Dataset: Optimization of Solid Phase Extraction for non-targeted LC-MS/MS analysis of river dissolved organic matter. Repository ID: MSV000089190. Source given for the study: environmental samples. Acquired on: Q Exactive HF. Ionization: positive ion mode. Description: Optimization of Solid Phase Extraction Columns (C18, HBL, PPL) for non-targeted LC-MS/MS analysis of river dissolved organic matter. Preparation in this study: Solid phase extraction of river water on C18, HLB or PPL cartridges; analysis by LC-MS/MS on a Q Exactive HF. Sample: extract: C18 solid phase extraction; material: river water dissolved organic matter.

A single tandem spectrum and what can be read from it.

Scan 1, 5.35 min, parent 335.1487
59.0498; 67 C3H7O+
81.0705; 60 C6H9+
105.0702; 60 C8H9+
109.0651; 64 C7H9O+
229.1218; 71 C15H17O2+
243.1374; 59 C16H19O2+
271.1332; 94 C17H19O3+
271.1696; 62
289.1432; 100 C17H21O4+
317.1737; 71
C18H23O6+; most likely C18H22O6 as [M+H]+. No structure assigned. Confidence 0.72.
